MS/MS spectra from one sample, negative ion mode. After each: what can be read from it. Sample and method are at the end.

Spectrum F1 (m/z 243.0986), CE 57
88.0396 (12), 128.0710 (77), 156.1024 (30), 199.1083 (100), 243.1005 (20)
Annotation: Tentative composition C10H15N2O5-. Estimated probability 0.74. RT 1.4 min.
Annotated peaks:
88.0396 C3H6NO2-
128.0710 C6H10NO2-
156.1024 C8H14NO2- loss of C2HNO3
199.1083 C9H15N2O3- loss of CO2

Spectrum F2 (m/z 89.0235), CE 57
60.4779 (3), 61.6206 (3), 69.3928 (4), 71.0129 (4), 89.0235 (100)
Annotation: Ion formula C3H5O3-; adduct and structure open. A better scan would help confirm this. RT 1.4 min.

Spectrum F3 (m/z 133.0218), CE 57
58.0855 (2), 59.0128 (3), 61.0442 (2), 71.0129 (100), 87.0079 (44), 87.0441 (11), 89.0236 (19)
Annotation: Formula: undetermined. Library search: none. The spectrum may be mixed. RT 1.4 min.

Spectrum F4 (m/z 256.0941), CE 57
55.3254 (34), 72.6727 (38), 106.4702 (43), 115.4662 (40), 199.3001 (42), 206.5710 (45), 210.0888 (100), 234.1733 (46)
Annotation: Ion formula C10H14N3O5-; adduct and structure open. This ion alone may not settle the call. Much of the strong signal is not assigned to this ion. RT 1.4 min.

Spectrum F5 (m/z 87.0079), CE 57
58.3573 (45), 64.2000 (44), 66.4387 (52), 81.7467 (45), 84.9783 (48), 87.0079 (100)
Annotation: Ion formula C3H3O3-; adduct and structure open. Possibly formed in the source. Much of the strong signal is not assigned to this ion. RT 1.4 min.

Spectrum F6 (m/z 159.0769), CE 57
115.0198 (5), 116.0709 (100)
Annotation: Tentatively N-carbamoyl-valine, CC(C)C(NC(N)=O)C(=O)O (C6H12N2O3, [M-H]-). Estimated probability 0.62. RT 1.4 min.
Annotated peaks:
116.0709 C5H10NO2- loss of HNCO
Structure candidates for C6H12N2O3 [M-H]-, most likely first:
N-carbamoyl-valine, CC(C)C(NC(N)=O)C(=O)O, p=0.62
none of these, p=0.38

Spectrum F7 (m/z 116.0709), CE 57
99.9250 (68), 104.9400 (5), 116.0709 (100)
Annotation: Ion formula C5H10NO2-; adduct and structure open. A better scan would help confirm this. RT 1.4 min.

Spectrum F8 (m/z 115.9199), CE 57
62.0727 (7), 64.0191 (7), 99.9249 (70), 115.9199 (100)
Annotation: Likely inorganic or metal-containing ion. A better scan would help confirm this. Estimated probability 0.78. The spectrum may be mixed. RT 1.4 min.

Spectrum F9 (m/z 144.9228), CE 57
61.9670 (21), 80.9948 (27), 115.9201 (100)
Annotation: Likely inorganic or metal-containing ion. A better scan would help confirm this. Estimated probability 0.76. RT 1.4 min.

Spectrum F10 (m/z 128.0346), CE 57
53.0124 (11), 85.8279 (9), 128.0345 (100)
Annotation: Ion formula C5H6NO3-; adduct and structure open. A better scan would help confirm this. RT 1.4 min.

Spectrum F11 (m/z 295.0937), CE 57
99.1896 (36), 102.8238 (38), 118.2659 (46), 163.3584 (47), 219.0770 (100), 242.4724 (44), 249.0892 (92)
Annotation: Ion formula C13H15N2O6-; adduct and structure open. A better scan would help confirm this. Much of the strong signal is not assigned to this ion. RT 1.4 min.

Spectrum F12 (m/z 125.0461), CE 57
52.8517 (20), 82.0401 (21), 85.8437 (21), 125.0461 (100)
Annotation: Ion formula C4H5N4O-; adduct and structure open. A better scan would help confirm this. RT 1.4 min.

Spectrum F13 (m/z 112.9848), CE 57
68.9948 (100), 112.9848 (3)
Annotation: Likely Trifluoroacetic acid, O=C(O)C(F)(F)F (C2HF3O2, [M-H]-). Class: Carboxylic acids and derivatives. A better scan would help confirm this. Estimated probability 0.77. RT 1.4 min.
Annotated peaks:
68.9948 CF3- loss of CO2
112.9848 C2F3O2- (precursor)
Structure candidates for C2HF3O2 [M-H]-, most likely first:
Trifluoroacetic acid, O=C(O)C(F)(F)F, p=0.77
none of these, p=0.23

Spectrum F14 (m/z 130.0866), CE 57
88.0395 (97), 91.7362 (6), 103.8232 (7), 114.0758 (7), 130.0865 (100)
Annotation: Ion C6H12NO2-, likely [M-H]- of C6H13NO2; structure open. A better scan would help confirm this. Estimated probability 0.82. RT 1.4 min.
Annotated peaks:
88.0395 C3H6NO2- loss of C3H6
130.0865 C6H12NO2- (precursor)

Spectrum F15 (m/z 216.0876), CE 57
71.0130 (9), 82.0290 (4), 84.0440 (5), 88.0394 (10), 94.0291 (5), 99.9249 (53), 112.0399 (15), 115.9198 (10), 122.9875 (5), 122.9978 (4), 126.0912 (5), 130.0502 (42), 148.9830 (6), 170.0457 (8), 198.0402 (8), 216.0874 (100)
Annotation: Tentative composition C9H14NO5-. Estimated probability 0.82. RT 1.4 min.
Annotated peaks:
71.0130 C3H3O2-
82.0290 C4H4NO-
84.0440 C4H6NO-
88.0394 C3H6NO2-
94.0291 C5H4NO-
112.0399 C5H6NO2-
126.0912 C7H12NO- loss of C2H2O4
130.0502 C5H8NO3- loss of C4H6O2
170.0457 C7H8NO4- loss of C2H6O
216.0874 C9H14NO5- (precursor)

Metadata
MS platform: Thermo Q Exactive HF hybrid Orbitrap
Sample: run type: medium control; treatment: PicrotinPicrotoxinin; medium: Brain Heart Infusion; material: bacterial growth medium; dose: 20 µM
Project: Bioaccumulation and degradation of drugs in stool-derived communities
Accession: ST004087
